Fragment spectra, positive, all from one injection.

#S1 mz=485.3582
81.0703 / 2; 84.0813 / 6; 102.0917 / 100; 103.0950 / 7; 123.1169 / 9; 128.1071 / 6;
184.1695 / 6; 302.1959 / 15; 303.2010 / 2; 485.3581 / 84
[M+H]+ of C26H48N2O6, probably CC1(C)CC(OC(=O)CCC(=O)OC2CC(C)(C)N(CCO)C(C)(C)C2)CC(C)(C)N1CCO. Likely class: Piperidines. It comes off at 1.6 min.
Peak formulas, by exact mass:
  84.0813: C5H10N+ tetrahydropyridinium (piperidine type)
  102.0917: C5H12NO+
  123.1169: C9H15+
  128.1071: C7H14NO+
  184.1695: C11H22NO+ (*C1CC(C)(C)N(CCO)C(C)(C)C1)
  302.1959: C15H28NO5+ (*OC(=O)CCC(=O)OC1CC(C)(C)N(CCO)C(C)(C)C1)
  485.3581: precursor
Ranked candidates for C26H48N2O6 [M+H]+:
  CC1(C)CC(OC(=O)CCC(=O)OC2CC(C)(C)N(CCO)C(C)(C)C2)CC(C)(C)N1CCO (0.72)
  CCON1C(C)(C)CC(OC(=O)CCC(=O)OC2CC(C)(C)N(OCC)C(C)(C)C2)CC1(C)C (0.04)
  something else (0.24)

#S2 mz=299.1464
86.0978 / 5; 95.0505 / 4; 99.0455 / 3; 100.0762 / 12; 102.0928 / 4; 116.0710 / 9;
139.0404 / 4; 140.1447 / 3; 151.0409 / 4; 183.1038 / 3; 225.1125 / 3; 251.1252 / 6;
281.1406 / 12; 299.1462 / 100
Low-mass fragments fit 116.0710 C5H10NO2+, 100.0762 C5H10NO+. Formula: undetermined. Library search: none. It comes off at 1.4 min.

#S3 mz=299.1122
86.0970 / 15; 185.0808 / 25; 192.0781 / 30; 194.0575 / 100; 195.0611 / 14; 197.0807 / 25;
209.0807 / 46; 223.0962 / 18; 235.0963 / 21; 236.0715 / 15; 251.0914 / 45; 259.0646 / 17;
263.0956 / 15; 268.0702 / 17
Precursor loses CH5N to 268.0702, CH2O2 + H2O to 235.0963. Low-mass fragments fit 86.0970 C5H12N+. Formula: undetermined. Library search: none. It comes off at 1.9 min.

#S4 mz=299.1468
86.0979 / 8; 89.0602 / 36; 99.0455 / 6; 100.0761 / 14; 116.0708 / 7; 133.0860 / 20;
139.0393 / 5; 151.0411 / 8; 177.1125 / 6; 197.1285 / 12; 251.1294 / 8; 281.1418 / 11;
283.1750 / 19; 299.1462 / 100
Low-mass fragments fit 133.0860 C6H13O3+, 116.0708 C5H10NO2+, 100.0761 C5H10NO+, 89.0602 C4H9O2+. Formula: undetermined. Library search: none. It comes off at 1.5 min.

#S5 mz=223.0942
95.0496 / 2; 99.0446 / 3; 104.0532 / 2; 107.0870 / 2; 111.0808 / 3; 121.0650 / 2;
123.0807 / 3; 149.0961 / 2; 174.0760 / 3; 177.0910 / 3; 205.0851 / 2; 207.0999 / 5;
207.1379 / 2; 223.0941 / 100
Ion formula C10H16NaO4+; adduct and structure open. This scan alone may not settle the call. It comes off at 1.5 min.

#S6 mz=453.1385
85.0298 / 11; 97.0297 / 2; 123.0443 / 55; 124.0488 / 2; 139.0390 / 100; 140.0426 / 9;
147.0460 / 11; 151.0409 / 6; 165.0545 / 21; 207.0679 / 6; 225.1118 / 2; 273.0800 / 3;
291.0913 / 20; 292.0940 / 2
[M+H]+ of C21H24O11; a weak lead is Catechin 7-O-glucopyranoside, OCC1OC(Oc2cc(O)c3c(c2)OC(c2ccc(O)c(O)c2)C(O)C3)C(O)C(O)C1O or something close to it. Likely class: Flavonoids. It comes off at 1.4 min.
Peak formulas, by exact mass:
  123.0443: C7H7O2+
  139.0390: C7H7O3+
  165.0545: C9H9O3+
Ranked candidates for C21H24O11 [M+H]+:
  Catechin 7-O-glucopyranoside, OCC1OC(Oc2cc(O)c3c(c2)OC(c2ccc(O)c(O)c2)C(O)C3)C(O)C(O)C1O (0.50)
  Catechin-5-O-glucoside, OCC1OC(Oc2cc(O)cc3c2CC(O)C(c2ccc(O)c(O)c2)O3)C(O)C(O)C1O (0.17)
  Catechin 4'-O-glucopyranoside, OCC1OC(Oc2ccc(C3Oc4cc(O)cc(O)c4CC3O)cc2O)C(O)C(O)C1O (0.07)
  Catechin 3'-glucoside, OCC1OC(Oc2cc(C3Oc4cc(O)cc(O)c4CC3O)ccc2O)C(O)C(O)C1O (0.05)
  something else (0.21)

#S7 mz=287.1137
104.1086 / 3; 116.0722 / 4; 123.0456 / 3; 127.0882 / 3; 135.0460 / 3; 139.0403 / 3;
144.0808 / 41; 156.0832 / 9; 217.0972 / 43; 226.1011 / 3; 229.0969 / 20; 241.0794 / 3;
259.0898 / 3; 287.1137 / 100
Best ion formula, uncertain: C13H19O7+. This scan alone may not settle the call. Much of the strong signal is not assigned to this ion. It comes off at 1.4 min.

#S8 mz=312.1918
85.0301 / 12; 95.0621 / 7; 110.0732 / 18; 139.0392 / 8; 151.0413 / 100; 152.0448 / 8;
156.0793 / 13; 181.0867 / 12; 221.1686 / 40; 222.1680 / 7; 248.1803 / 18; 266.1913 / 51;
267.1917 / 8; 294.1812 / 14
Precursor loses H2O to 294.1812. Low-mass fragments fit 139.0392 C7H7O3+. Formula: undetermined. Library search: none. It comes off at 1.6 min.

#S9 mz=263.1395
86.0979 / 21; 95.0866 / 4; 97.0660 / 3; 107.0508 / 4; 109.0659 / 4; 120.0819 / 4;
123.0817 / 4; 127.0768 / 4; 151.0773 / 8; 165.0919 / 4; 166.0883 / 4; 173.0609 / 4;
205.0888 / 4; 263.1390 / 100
Best ion formula, uncertain: C14H19N2O3+. The call may need more than this one scan. It comes off at 1.4 min.

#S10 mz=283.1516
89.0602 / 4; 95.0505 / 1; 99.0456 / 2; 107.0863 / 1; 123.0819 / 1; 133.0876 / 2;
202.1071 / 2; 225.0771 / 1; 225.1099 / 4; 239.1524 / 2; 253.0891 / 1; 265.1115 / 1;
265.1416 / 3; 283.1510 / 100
Best ion formula, uncertain: C13H24NaO5+. It comes off at 1.3 min.

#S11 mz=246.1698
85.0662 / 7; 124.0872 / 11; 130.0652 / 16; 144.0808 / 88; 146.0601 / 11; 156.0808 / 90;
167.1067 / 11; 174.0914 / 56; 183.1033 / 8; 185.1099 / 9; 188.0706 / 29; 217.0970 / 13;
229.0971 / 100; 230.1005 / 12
Best ion formula, uncertain: C12H24NO4+. This scan alone may not settle the call. Much of the strong signal is not assigned to this ion. It comes off at 1.4 min.

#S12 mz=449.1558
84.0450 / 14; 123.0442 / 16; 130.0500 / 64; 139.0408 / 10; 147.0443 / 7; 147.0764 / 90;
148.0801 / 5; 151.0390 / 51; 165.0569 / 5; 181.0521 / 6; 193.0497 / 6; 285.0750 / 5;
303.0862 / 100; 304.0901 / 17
Ion C21H25N2O9+, likely [M+H]+ of C21H24N2O9; structure open. It comes off at 1.4 min.
Peak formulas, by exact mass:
  84.0450: C4H6NO+
  123.0442: C7H7O2+
  130.0500: C5H8NO3+
  147.0443: C9H7O2+
  147.0764: C5H11N2O3+
  151.0390: C8H7O3+
  193.0497: C10H9O4+
  285.0750: C16H13O5+ (C5H12N2O4 lost)
  303.0862: C16H15O6+ (C5H10N2O3 lost)
Ranked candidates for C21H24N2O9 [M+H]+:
  NC(=O)CCC(NCc1c(O)cc(O)c2c1OC(c1ccc(O)c(O)c1)C(O)C2)C(=O)O (in silico) (0.15)
  something else (0.85)

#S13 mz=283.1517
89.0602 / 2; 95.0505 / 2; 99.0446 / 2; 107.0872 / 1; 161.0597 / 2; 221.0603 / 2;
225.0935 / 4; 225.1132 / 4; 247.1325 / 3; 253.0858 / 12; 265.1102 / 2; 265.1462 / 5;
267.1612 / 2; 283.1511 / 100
Low-mass fragments fit 99.0446 C5H7O2+, 89.0602 C4H9O2+. Formula: undetermined. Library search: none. It comes off at 1.7 min.

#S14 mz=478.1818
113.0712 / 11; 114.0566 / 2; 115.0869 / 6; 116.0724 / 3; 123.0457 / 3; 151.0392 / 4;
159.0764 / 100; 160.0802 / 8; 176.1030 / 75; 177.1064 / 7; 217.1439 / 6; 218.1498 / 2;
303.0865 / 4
Low-mass fragments fit 159.0764 C6H11N2O3+, 115.0869 C5H11N2O+, 113.0712 C5H9N2O+. Formula: undetermined. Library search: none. It comes off at 1.4 min.

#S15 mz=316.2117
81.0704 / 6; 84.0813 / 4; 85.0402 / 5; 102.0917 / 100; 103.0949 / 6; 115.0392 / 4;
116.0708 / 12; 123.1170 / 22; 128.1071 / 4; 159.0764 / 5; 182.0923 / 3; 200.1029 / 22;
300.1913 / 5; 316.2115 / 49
Ion C16H30NO5+, likely [M+H]+ of C16H29NO5; structure open. It comes off at 1.7 min.
Peak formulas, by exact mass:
  81.0704: C6H9+
  102.0917: C5H12NO+
  116.0708: C5H10NO2+
  123.1170: C9H15+ (C7H15NO5 lost)
  128.1071: C7H14NO+ (C9H16O4 lost)
  316.2115: precursor
Ranked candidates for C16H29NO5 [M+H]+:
  COC(=O)CCC(=O)OCCN1C(C)(C)CC(O)CC1(C)C (0.13)
  something else (0.87)

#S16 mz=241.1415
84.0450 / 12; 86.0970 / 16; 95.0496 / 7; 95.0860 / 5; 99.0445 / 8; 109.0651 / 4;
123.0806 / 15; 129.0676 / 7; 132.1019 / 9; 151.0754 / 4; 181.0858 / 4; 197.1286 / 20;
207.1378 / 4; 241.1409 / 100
Low-mass fragments fit 132.1019 C6H14NO2+, 86.0970 C5H12N+. Formula: undetermined. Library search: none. It comes off at 1.9 min.

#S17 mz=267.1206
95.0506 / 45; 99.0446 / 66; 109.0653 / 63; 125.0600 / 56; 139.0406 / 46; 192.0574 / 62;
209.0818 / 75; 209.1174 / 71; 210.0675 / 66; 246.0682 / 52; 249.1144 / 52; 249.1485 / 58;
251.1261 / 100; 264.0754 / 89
Low-mass fragments fit 125.0600 C7H9O2+, 109.0653 C7H9O+, 99.0446 C5H7O2+. Formula: undetermined. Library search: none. It comes off at 1.7 min.

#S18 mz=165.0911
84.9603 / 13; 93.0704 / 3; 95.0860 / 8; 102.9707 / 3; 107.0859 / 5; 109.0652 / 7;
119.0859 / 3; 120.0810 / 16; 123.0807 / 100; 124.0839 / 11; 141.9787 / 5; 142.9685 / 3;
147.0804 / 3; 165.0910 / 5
Candidate ion formulas, none certain: C10H13O2+, score 0.88. If C10H13O2+: fragments: 109.0652 C7H9O+, 107.0859 C8H11+, 95.0860 C7H11+. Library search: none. It comes off at 1.4 min.

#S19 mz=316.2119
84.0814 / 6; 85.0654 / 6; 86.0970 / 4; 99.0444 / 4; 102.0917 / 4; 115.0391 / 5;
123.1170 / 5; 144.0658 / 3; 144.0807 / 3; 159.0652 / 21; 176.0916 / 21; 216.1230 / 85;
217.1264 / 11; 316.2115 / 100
[M+H]+ of C16H29NO5; best candidate, uncertain: COC(=O)CCC(=O)OCCN1C(C)(C)CC(O)CC1(C)C. It comes off at 1.4 min.
Peak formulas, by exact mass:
  84.0814: C5H10N+
  85.0654: C5H9O+
  86.0970: C5H12N+
  99.0444: C5H7O2+
  102.0917: C5H12NO+
  115.0391: C5H7O3+
  123.1170: C9H15+ (C7H15NO5 lost)
  159.0652: C7H11O4+ (C9H19NO lost)
  176.0916: C7H14NO4+ (C9H16O lost)
  216.1230: C10H18NO4+ (C6H12O lost)
  316.2115: precursor
Ranked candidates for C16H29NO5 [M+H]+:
  COC(=O)CCC(=O)OCCN1C(C)(C)CC(O)CC1(C)C (0.65)
  C=C(CC(=O)OC)OOCCN1C(C)(C)CC(O)CC1(C)C (0.06)
  COC(=O)CCC(=O)OCCN1C(C)(C)CCC(O)C1(C)C (0.03)
  something else (0.26)

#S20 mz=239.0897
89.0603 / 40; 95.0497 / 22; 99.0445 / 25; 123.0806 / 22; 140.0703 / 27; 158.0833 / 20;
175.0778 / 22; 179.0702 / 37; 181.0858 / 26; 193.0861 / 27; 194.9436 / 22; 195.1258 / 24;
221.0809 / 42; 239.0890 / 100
Ion formula C10H16NaO5+; adduct and structure open. This scan alone may not settle the call. It comes off at 1.4 min.

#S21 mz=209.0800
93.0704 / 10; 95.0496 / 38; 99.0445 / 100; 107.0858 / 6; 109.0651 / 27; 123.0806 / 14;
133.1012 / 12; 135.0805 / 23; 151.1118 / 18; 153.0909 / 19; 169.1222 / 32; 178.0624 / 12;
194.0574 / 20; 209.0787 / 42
Ion C11H13O4+, likely [M+H]+ of C11H12O4; structure open. It comes off at 1.9 min.
Peak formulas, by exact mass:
  93.0704: C7H9+ (C4H4O4 lost)
  95.0496: C6H7O+ (C5H6O3 lost)
  99.0445: C5H7O2+ (C6H6O2 lost)
  107.0858: C8H11+ (C3H2O4 lost)
  109.0651: C7H9O+ (C4H4O3 lost)
  153.0909: C9H13O2+ (C2O2 lost)
  178.0624: C10H10O3+•
  194.0574: C10H10O4+•
  209.0787: precursor
Ranked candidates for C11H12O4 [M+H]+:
  4,6,7-trimethoxy-1-benzofuran, COc1cc(OC)c2ccoc2c1OC (0.21)
  4,5,7-trimethoxy-2-benzofuran, COc1cc(OC)c2cocc2c1OC (0.04)
  4,5,6-trimethoxy-1-benzofuran, COc1cc2occc2c(OC)c1OC (0.04)
  something else (0.71)

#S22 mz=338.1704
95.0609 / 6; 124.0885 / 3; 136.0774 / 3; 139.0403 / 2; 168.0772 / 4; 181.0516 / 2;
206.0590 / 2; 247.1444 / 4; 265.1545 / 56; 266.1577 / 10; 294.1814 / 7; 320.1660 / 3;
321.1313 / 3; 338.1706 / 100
Best ion formula, uncertain: C16H24N3O5+. It comes off at 1.6 min.
Peak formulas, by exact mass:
  95.0609: C5H7N2+
  168.0772: C7H10N3O2+ (C9H14O3 lost)
  247.1444: C14H19N2O2+ (C2H5NO3 lost)
  265.1545: C14H21N2O3+ (C2H3NO2 lost)
  294.1814: C15H24N3O3+ (CO2 lost)
  338.1706: precursor

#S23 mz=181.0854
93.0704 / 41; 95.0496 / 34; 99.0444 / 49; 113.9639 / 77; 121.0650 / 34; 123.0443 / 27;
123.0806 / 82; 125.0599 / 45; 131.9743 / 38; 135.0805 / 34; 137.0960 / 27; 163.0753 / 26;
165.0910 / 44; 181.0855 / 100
Precursor loses H2O to 163.0753, CO2 to 137.0960, C2H4O2 to 121.0650. Low-mass fragments fit 137.0960 C9H13O+, 125.0599 C7H9O2+, 123.0443 C7H7O2+, 121.0650 C8H9O+, 99.0444 C5H7O2+, 95.0496 C6H7O+, 93.0704 C7H9+. Formula: undetermined. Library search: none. It comes off at 1.4 min.

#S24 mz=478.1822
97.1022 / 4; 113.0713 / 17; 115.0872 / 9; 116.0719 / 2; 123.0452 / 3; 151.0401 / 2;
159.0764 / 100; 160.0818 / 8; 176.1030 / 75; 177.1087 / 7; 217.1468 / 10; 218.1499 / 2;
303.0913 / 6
Low-mass fragments fit 159.0764 C6H11N2O3+, 115.0872 C5H11N2O+, 113.0713 C5H9N2O+. Formula: undetermined. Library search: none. It comes off at 1.3 min.

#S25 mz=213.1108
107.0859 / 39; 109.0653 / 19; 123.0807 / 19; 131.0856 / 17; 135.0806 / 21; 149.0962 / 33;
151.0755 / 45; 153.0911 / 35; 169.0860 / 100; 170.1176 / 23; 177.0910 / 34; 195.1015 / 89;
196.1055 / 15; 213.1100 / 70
Best ion formula, uncertain: C9H18NaO4+. The call may need more than this one scan. It comes off at 1.4 min.

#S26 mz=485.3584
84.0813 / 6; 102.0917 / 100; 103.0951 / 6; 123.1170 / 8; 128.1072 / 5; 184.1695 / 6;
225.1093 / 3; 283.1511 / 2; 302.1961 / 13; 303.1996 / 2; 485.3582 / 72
[M+H]+ of C26H48N2O6, probably CC1(C)CC(OC(=O)CCC(=O)OC2CC(C)(C)N(CCO)C(C)(C)C2)CC(C)(C)N1CCO. Likely class: Piperidines. It comes off at 1.4 min.
Peak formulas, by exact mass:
  84.0813: C5H10N+ tetrahydropyridinium (piperidine type)
  102.0917: C5H12NO+
  123.1170: C9H15+
  128.1072: C7H14NO+
  184.1695: C11H22NO+ (*C1CC(C)(C)N(CCO)C(C)(C)C1)
  302.1961: C15H28NO5+ (*OC(=O)CCC(=O)OC1CC(C)(C)N(CCO)C(C)(C)C1)
  485.3582: precursor
Ranked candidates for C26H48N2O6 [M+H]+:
  CC1(C)CC(OC(=O)CCC(=O)OC2CC(C)(C)N(CCO)C(C)(C)C2)CC(C)(C)N1CCO (0.72)
  CCON1C(C)(C)CC(OC(=O)CCC(=O)OC2CC(C)(C)N(OCC)C(C)(C)C2)CC1(C)C (0.04)
  something else (0.24)

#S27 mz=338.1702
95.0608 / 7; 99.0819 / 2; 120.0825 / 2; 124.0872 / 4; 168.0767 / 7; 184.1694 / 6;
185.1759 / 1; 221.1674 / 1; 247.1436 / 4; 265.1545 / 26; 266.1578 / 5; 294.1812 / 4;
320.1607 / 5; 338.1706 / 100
Best ion formula, uncertain: C16H24N3O5+. It comes off at 1.3 min.
Peak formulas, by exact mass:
  95.0608: C5H7N2+
  124.0872: C6H10N3+
  168.0767: C7H10N3O2+ (C9H14O3 lost)
  247.1436: C14H19N2O2+ (C2H5NO3 lost)
  265.1545: C14H21N2O3+ (C2H3NO2 lost)
  294.1812: C15H24N3O3+ (CO2 lost)
  320.1607: C16H22N3O4+ (H2O lost)
  338.1706: precursor

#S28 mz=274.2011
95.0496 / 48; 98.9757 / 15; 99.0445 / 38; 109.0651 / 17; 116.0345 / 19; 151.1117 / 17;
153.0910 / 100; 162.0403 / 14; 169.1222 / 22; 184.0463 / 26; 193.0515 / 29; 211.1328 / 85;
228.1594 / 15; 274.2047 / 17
Ion C14H28NO4+, likely [M+NH4]+ of C14H24O4; structure open. It comes off at 1.9 min.

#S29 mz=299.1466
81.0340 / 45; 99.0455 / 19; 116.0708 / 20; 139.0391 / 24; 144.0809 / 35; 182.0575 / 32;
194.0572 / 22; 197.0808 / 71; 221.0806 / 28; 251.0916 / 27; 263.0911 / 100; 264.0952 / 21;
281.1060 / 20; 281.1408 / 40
Low-mass fragments fit 144.0809 C10H10N+, 116.0708 C5H10NO2+, 81.0340 C5H5O+. Formula: undetermined. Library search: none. It comes off at 1.7 min.

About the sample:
Species: Homo sapiens
Acquired on: Q Exactive
Preparation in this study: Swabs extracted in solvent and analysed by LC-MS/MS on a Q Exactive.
This injection: material: skin swab
Project: MS Group 3 through 3
